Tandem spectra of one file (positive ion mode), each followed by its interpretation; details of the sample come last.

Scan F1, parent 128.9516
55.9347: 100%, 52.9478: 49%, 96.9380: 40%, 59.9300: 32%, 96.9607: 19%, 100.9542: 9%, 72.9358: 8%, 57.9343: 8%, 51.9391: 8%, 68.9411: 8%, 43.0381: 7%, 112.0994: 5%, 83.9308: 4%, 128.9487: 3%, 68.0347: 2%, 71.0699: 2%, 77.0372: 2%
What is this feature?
Likely inorganic or metal-containing ion. Estimated probability 0.80.

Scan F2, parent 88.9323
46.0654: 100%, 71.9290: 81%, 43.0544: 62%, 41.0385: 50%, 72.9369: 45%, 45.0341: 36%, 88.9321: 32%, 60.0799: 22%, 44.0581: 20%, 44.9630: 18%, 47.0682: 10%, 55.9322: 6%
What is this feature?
Probably not a sample metabolite as such: iron adduct ion, FeHO2+. Estimated probability 0.97.

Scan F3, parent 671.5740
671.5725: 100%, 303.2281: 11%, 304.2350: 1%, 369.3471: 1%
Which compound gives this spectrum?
Tentatively the lipid CE 18:2 (C45H76O2, [M+Na]+). Estimated probability 0.67.
Fragment ions: 671.5725 C45H76NaO2+ (precursor); 303.2281 C18H32NaO2+

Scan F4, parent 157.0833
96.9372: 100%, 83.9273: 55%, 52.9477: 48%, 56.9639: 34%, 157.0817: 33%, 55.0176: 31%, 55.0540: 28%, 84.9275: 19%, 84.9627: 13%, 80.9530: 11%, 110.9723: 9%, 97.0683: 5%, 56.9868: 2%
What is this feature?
Likely inorganic or metal-containing ion. This scan alone may not settle the call. Estimated probability 0.78.

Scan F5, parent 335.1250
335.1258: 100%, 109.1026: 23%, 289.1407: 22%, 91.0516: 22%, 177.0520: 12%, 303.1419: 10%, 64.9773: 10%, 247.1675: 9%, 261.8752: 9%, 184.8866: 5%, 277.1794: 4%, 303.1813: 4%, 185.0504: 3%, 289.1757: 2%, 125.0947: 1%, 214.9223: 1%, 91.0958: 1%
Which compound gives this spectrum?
Best ion formula, uncertain: C19H20NaO4+.

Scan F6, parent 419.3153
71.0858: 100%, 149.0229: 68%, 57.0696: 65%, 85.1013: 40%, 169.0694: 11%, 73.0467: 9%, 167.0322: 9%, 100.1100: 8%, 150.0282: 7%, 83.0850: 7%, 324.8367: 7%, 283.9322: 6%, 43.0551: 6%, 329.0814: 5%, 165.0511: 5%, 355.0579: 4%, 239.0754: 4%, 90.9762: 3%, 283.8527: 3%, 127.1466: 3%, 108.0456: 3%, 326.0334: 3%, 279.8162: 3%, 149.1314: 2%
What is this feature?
Best ion formula, uncertain: C26H43O4+. This spectrum alone may not be enough to confirm it. Estimated probability 0.76.
Fragment ions: 149.0229 C8H5O3+; 85.1013 C6H13+; 83.0850 C6H11+; 71.0858 C5H11+; 57.0696 C4H9+; 43.0551 C3H7+

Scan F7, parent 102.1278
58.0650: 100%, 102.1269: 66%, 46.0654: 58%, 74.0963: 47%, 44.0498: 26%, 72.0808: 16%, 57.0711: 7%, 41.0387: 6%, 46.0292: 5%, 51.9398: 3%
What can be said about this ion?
[M+H]+ of C6H15N, probably Triethylamine, CCN(CC)CC. Estimated probability 0.80.
Structure candidates for C6H15N [M+H]+, most likely first: Triethylamine, CCN(CC)CC (0.80); not listed (0.20)
Fragment ions: 102.1269 C6H16N+ (precursor); 74.0963 C4H12N+ (loss of C2H4); 72.0808 C4H10N+ (loss of C2H6); 58.0650 C3H8N+ (loss of C3H8); 46.0654 C2H8N+ (loss of C4H8); 44.0498 C2H6N+ (loss of C4H10); 41.0387 C3H5+ (loss of C3H11N)

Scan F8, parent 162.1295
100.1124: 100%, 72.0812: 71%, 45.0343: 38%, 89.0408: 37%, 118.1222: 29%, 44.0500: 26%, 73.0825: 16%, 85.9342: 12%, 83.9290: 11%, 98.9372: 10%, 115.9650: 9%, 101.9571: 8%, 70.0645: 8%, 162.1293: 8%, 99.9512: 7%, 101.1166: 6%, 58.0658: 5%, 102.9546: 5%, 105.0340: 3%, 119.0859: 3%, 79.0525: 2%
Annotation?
Low-mass fragments fit 100.1124 C6H14N+, 44.0500 C2H6N+.

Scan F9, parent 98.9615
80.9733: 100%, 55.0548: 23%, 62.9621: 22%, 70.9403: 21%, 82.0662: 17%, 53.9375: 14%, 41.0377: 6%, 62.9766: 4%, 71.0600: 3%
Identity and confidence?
Likely inorganic or metal-containing ion. Estimated probability 0.80.

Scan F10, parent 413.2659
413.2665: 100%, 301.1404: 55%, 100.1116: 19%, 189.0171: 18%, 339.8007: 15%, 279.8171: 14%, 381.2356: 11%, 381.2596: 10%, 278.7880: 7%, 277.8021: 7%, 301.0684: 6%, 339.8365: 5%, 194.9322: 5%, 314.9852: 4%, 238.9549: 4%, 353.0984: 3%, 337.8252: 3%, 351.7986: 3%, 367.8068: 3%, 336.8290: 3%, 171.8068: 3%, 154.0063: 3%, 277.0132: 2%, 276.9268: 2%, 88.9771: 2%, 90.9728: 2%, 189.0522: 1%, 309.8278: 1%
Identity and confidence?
[M+Na]+ of C24H38O4; a weak lead is Dioctyl Phthalate, CCCCCCCCOC(=O)c1ccccc1C(=O)OCCCCCCCC or something close to it.

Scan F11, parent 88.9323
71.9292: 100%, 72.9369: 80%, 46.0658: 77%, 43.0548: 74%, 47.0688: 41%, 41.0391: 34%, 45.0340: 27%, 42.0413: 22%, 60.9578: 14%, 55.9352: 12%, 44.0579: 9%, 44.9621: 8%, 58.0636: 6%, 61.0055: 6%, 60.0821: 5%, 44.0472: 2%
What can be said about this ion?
Probably not a sample metabolite as such: iron adduct ion, FeHO2+. Estimated probability 0.97.

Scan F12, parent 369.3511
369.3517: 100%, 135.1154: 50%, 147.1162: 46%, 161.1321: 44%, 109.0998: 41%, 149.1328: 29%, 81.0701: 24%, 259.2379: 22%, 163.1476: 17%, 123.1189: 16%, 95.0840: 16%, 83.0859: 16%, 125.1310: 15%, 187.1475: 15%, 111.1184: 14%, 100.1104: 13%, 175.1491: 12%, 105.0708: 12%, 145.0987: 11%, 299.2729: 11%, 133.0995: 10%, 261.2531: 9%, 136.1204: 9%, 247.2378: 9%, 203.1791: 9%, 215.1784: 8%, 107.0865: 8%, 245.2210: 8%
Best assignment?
Ion formula C27H45+; adduct and structure open.

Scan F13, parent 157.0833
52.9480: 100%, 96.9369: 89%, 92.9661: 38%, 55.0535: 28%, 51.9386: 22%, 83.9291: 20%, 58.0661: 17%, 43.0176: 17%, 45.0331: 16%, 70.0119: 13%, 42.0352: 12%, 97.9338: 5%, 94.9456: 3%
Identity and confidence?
Likely inorganic or metal-containing ion. Estimated probability 0.80.

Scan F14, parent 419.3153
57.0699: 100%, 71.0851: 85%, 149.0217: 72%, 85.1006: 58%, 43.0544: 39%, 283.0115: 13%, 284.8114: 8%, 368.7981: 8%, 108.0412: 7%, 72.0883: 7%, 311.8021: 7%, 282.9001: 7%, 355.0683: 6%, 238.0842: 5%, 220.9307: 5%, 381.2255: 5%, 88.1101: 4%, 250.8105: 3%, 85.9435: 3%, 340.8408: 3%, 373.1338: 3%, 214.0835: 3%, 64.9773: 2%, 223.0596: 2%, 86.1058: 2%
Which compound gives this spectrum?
Best ion formula, uncertain: C26H43O4+. This spectrum alone may not be enough to confirm it. Estimated probability 0.67.
Fragment ions: 85.1006 C6H13+; 71.0851 C5H11+; 57.0699 C4H9+; 43.0544 C3H7+

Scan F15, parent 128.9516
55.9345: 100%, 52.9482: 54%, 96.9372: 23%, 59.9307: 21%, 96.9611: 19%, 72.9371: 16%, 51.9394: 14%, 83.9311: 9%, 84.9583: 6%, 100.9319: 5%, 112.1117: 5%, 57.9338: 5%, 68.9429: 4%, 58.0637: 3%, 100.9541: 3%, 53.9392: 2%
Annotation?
Likely inorganic or metal-containing ion. Estimated probability 0.80.

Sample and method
Organism or sample type: Homo sapiens
Acquired on: 6545 Q-TOF LC/MS
Project: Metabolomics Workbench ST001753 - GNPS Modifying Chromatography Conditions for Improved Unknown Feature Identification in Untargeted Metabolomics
